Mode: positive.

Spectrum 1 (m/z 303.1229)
137.0599; 100 C8H9O2+ / 167.0706; 11 C9H11O3+ / 78.0484; 10 / 178.2130; 7 / 174.0572; 6 / 118.0169; 5
Interpretation: Best ion formula, uncertain: C17H19O5+. Estimated probability 0.85. Retention 1.3 min.

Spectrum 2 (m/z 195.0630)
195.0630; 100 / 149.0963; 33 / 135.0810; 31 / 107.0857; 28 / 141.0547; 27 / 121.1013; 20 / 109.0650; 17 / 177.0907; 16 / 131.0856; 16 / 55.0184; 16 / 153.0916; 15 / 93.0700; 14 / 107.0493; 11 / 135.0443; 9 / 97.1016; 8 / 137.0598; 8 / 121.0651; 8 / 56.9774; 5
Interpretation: Best ion formula, uncertain: C8H12NaO4+. Retention 1.3 min.

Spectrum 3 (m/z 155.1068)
95.0493; 100 C6H7O+ (C3H8O lost) / 127.0391; 72 / 97.0650; 65 C6H9O+ (C3H6O lost) / 99.0442; 60 C5H7O2+ (C4H8 lost) / 95.0857; 55 C7H11+ (C2H4O2 lost) / 155.1068; 53 C9H15O2+ (precursor) / 109.0649; 51 C7H9O+ (C2H6O lost) / 67.0547; 43 C5H7+ (C4H8O2 lost) / 71.0495; 38 C4H7O+ (C5H8O lost) / 109.1015; 37 C8H13+ (CH2O2 lost) / 81.0701; 36 C6H9+ (C3H6O2 lost) / 140.0469; 34 / 137.0600; 27 / 85.0649; 23 C5H9O+ (C4H6O lost) / 137.0969; 20 C9H13O+ (H2O lost) / 93.0704; 18 C7H9+ (C2H6O2 lost) / 111.0809; 17 C7H11O+ (C2H4O lost) / 123.0448; 17 / 109.0287; 14 / 127.0760; 13 C7H11O2+ (C2H4 lost) / 79.0548; 13 C6H7+ (C3H8O2 lost) / 113.0599; 11 C6H9O2+ (C3H6 lost) / 69.0341; 10 C4H5O+ (C5H10O lost) / 85.0287; 10 C4H5O2+ (C5H10 lost) / 119.0862; 9 C9H11+ (2 H2O lost) / 69.0702; 9 C5H9+ (C4H6O2 lost) / 91.0548; 9 C7H7+ (C2H8O2 lost) / 111.0447; 8 C6H7O2+ (C3H8 lost) / 113.0966; 8 C7H13O+ (C2H2O lost) / 57.0341; 8 C3H5O+ (C6H10O lost) / 58.0659; 7 / 137.0239; 7 / 55.0549; 6 C4H7+ / 127.1125; 5 C8H15O+ (CO lost) / 55.0186; 5 C3H3O+ / 83.0860; 5 C6H11+ (C3H4O2 lost)
Interpretation: C9H15O2+; most likely C9H14O2 as [M+H]+. No structure assigned. Estimated probability 0.83. Retention 1.6 min.

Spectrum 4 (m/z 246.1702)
183.1017; 100 C10H15O3+ (C2H9NO lost) / 165.0911; 36 C10H13O2+ (C2H11NO2 lost) / 211.0964; 22 / 125.0599; 18 C7H9O2+ / 151.0759; 11 C9H11O2+ (C3H13NO2 lost) / 193.0853; 10 / 123.0806; 9 / 230.9216; 8 / 147.0818; 7 / 174.2160; 7 / 174.0720; 6 / 164.8235; 6 / 69.0466; 6 / 178.8792; 6 / 141.1118; 6
Interpretation: C12H24NO4+; most likely C12H20O4 as [M+NH4]+. No structure assigned. This scan alone may not settle the call. Estimated probability 0.88. Retention 1.3 min.

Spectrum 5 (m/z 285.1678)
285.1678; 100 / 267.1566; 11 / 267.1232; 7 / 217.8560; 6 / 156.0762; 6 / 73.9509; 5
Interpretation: Best ion formula, uncertain: C13H26NaO5+. This scan alone may not settle the call. Retention 0.8 min.

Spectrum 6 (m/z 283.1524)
283.1531; 100 C13H24NaO5+ (precursor) / 89.0599; 18 C4H9O2+ / 133.0867; 8 C6H13O3+ / 265.1445; 8 / 225.1103; 6 C10H18NaO4+ (C3H6O lost) / 109.0651; 4 C7H9O+ / 139.0764; 4 C8H11O2+ / 99.0441; 3 C5H7O2+ / 149.9013; 3 / 167.1070; 3 C10H15O2+ / 273.1373; 2
Interpretation: C13H24NaO5+; most likely C13H24O5 as [M+Na]+. No structure assigned. Estimated probability 0.71. Retention 1.6 min.

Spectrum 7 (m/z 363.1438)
167.0706; 100 C9H11O3+ / 312.2282; 21 / 78.0580; 13 / 181.0492; 8 C9H9O4+ / 85.0348; 5 / 53.9207; 5
Interpretation: Best ion formula, uncertain: C19H23O7+. Estimated probability 0.81. Retention 1.5 min.

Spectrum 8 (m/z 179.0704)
147.0442; 100 C9H7O2+ (CH4O lost) / 119.0493; 44 C8H7O+ (C2H4O2 lost) / 179.0721; 20 C10H11O3+ (precursor) / 133.1016; 19 / 105.0704; 12 C8H9+ (C2H2O3 lost) / 137.0968; 9 / 161.0969; 9 / 119.0862; 8 / 91.0547; 8 C7H7+ (C3H4O3 lost) / 161.0603; 8 C10H9O2+ (H2O lost) / 109.0653; 8 C7H9O+ (C3H2O2 lost) / 137.0605; 7 C8H9O2+ (C2H2O lost) / 161.0802; 7 / 71.0497; 6 C4H7O+ / 151.1129; 6 / 133.0652; 5 C9H9O+ (CH2O2 lost) / 107.0496; 5 C7H7O+ (C3H4O2 lost) / 151.0760; 5 C9H11O2+ (CO lost) / 97.0286; 4 C5H5O2+ (C5H6O lost) / 55.0185; 4 / 121.0654; 4 / 95.0491; 4 / 135.0818; 3 / 95.0857; 3 / 79.0547; 3 / 107.0855; 3 / 123.0448; 3 / 109.1022; 3 / 132.8571; 3 / 93.0701; 3 / 86.1168; 2 / 104.0101; 2 / 102.1294; 2 / 75.0567; 2 / 71.9135; 2 / 61.0707; 2
Interpretation: Tentatively Methyl 4-hydroxycinnamate, COC(=O)C=Cc1ccc(O)cc1 or a related isomer (C10H10O3, [M+H]+). Estimated probability 0.53. Retention 1.6 min.
Possible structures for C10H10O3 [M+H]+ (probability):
- Methyl 4-hydroxycinnamate, COC(=O)C=Cc1ccc(O)cc1, p=39%
- Coniferyl aldehyde, COc1cc(C=CC=O)ccc1O, p=7%
- other, p=54%

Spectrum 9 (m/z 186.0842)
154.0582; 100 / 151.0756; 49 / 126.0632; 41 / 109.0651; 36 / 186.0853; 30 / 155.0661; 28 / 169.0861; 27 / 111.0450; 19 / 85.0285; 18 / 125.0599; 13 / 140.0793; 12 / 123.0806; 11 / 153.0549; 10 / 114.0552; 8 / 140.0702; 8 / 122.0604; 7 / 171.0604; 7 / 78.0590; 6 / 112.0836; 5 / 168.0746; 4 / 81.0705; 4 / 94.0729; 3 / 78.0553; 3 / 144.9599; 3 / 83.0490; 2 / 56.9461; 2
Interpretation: Composition C9H13O4+; not identified further. The selected precursor is its M+1 isotope peak. Retention 1.6 min.

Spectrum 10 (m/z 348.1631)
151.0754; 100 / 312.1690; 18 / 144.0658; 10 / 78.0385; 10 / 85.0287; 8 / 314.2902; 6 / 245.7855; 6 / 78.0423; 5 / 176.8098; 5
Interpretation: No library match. Tentative formulas, best first: C19H26NO3S+, score 0.60. If right, neutral C19H25NO3S, [M+H]+. Assuming C19H26NO3S+: assigned ions: 151.0754 C9H11O2+, 144.0658 C6H10NO3+, 85.0287 C4H5O2+. Retention 0.9 min.

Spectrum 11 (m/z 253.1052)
253.1046; 100 C11H18NaO5+ (precursor) / 193.0840; 64 C9H14NaO3+ (C2H4O2 lost) / 95.0495; 12 C6H7O+ / 235.0959; 11 / 189.0918; 9 / 123.0805; 9 / 125.0600; 9 C7H9O2+ / 145.1026; 8 / 109.0647; 7 C7H9O+ / 60.9970; 6 / 62.9669; 5
Interpretation: C11H18NaO5+; most likely C11H18O5 as [M+Na]+. No structure assigned. Estimated probability 0.70. Retention 1.3 min.

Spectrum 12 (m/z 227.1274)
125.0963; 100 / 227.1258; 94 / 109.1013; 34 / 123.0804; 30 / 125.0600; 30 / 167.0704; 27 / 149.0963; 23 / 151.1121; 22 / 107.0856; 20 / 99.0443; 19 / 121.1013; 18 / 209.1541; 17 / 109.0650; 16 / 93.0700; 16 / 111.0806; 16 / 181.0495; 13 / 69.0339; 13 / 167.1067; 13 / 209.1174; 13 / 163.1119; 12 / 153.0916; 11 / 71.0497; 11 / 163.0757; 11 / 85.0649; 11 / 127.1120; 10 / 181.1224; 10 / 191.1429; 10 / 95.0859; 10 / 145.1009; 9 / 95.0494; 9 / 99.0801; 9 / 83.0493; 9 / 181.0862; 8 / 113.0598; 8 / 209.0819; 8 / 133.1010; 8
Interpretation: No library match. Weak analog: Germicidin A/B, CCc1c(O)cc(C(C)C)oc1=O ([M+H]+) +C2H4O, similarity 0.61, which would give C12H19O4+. Tentative formulas, best first: C12H19O4+, score 0.87. If right, neutral C12H18O4, [M+H]+. Assuming C12H19O4+: fragments: 209.1174 C12H17O3+, 181.1224 C11H17O2+, 181.0862 C10H13O3+, 167.1067 C10H15O2+, 167.0704 C9H11O3+, 163.1119 C11H15O+, 163.0757 C10H11O2+, 153.0916 C9H13O2+, 151.1121 C10H15O+, 149.0963 C10H13O+, 145.1009 C11H13+, 133.1010 C10H13+, 127.1120 C8H15O+, 125.0600 C7H9O2+, 121.1013 C9H13+, 113.0598 C6H9O2+, 111.0806 C7H11O+, 109.1013 C8H13+, 109.0650 C7H9O+, 107.0856 C8H11+, 99.0801 C6H11O+, 99.0443 C5H7O2+, 95.0859 C7H11+, 95.0494 C6H7O+, 93.0700 C7H9+, 85.0649 C5H9O+, 83.0493 C5H7O+, 71.0497 C4H7O+, 69.0339 C4H5O+. Mass differences fit H2O to 209.1174, CH2O2 to 181.1224, C2H4O2 to 167.1067, CH2O2 + H2O to 163.1119. Retention 1.6 min.

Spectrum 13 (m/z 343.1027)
181.0500; 100 C9H9O4+ / 163.0759; 12 C10H11O2+ / 105.0336; 12 C7H5O+ / 81.0340; 7 C5H5O+ / 261.0610; 6 C10H13O8+ (C5H6O lost) / 85.0289; 6 C4H5O2+ / 179.1659; 6 / 104.9105; 5 / 155.0691; 5 / 88.9062; 5
Interpretation: [M+H-H2O]+ of C15H20O10; probably COc1cc(C(=O)OCC2OC(O)C(O)C(O)C2O)cc(OC)c1O or a near isomer. Estimated probability 0.71. Retention 1.3 min.
Possible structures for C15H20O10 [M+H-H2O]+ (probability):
- COc1cc(C(=O)OCC2OC(O)C(O)C(O)C2O)cc(OC)c1O, p=71%
- other, p=29%

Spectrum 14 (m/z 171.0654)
125.0599; 100 C7H9O2+ (CH2O2 lost) / 97.0650; 92 C6H9O+ (C2H2O3 lost) / 111.0441; 60 C6H7O2+ (C2H4O2 lost) / 109.0650; 51 C7H9O+ (CH2O3 lost) / 153.0547; 46 C8H9O3+ (H2O lost) / 107.0493; 46 C7H7O+ (CH2O2 + H2O lost) / 79.0545; 33 C6H7+ (C2H4O4 lost) / 111.0807; 29 / 171.0654; 29 C8H11O4+ (precursor) / 153.0909; 28 / 71.0496; 28 C4H7O+ / 135.0447; 25 C8H7O2+ (2 H2O lost) / 107.0856; 24 / 93.0701; 24 C7H9+ (CH2O4 lost) / 81.0702; 23 C6H9+ (C2H2O4 lost) / 55.0547; 20 C4H7+ / 125.0961; 20 / 97.1012; 20 / 100.1124; 19 / 95.0493; 18 C6H7O+ (C2H4O3 lost) / 83.0858; 15 C6H11+ (C2O4 lost) / 83.0494; 12 C5H7O+ (C3H4O3 lost) / 139.0395; 11 C7H7O3+ (CH4O lost) / 101.0346; 10 / 55.0185; 10 C3H3O+ / 157.0134; 9 / 67.0547; 8 C5H7+ / 135.0809; 8 / 99.0441; 7 C5H7O2+ (C3H4O2 lost) / 69.0703; 7 C5H9+ / 69.0339; 6 C4H5O+ / 91.0545; 6 C7H7+ (CH4O4 lost) / 97.0288; 5 C5H5O2+ (C3H6O2 lost) / 57.0341; 5 C3H5O+ / 68.9973; 5 C3HO2+ / 135.0537; 5
Interpretation: C8H11O4+; most likely C8H10O4 as [M+H]+. No structure assigned. Estimated probability 0.77. Retention 0.8 min.
Possible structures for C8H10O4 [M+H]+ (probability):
- 3,4-dihydroxyphenylglycol, OCC(O)c1ccc(O)c(O)c1, p=7%
- 1,6-dihydroxy-2-methylcyclohexa-2,4-dienecarboxylic acid, CC1=CC=CC(O)C1(O)C(=O)O, p=3%
- other, p=90%

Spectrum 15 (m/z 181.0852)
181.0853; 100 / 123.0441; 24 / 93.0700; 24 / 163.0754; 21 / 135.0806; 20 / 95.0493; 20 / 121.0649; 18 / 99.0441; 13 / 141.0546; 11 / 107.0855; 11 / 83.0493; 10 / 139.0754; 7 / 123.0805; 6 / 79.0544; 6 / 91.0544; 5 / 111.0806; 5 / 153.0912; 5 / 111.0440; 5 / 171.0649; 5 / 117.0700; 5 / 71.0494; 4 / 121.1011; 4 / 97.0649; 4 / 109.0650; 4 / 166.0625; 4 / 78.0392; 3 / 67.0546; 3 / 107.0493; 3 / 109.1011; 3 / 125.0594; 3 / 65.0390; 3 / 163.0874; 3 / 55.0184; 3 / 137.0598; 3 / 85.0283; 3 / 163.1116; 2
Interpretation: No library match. No formula scored well. Mass differences fit H2O to 163.0754, C2H2O to 139.0754, C2H4O2 to 121.0649, C2H2O3 to 107.0855. Fragments with one fitting formula: 153.0912 C9H13O2+, 141.0546 C7H9O3+, 137.0598 C8H9O2+, 125.0594 C7H9O2+, 123.0441 C7H7O2+, 121.1011 C9H13+, 121.0649 C8H9O+, 117.0700 C9H9+, 111.0806 C7H11O+, 111.0440 C6H7O2+, 109.1011 C8H13+, 109.0650 C7H9O+, 107.0855 C8H11+, 107.0493 C7H7O+, 99.0441 C5H7O2+, 97.0649 C6H9O+, 95.0493 C6H7O+, 93.0700 C7H9+, 91.0544 C7H7+, 85.0283 C4H5O2+, 83.0493 C5H7O+, 79.0544 C6H7+, 71.0494 C4H7O+, 67.0546 C5H7+, 65.0390 C5H5+. Commonly read as 91.0544 (benzyl or tropylium), though other structures fit. Retention 1.0 min.

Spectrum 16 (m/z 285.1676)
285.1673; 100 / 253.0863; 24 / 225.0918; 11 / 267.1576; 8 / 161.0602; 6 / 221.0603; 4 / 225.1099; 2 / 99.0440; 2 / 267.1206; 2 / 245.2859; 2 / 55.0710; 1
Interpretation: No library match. No formula scored well. Mass differences fit H2O to 267.1576. Fragments with one fitting formula: 99.0440 C5H7O2+. Retention 1.6 min.

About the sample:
Species: Homo sapiens
Acquired on: Q Exactive
This injection: material: skin swab
Data set: Pharm vs Control Skin study
Repository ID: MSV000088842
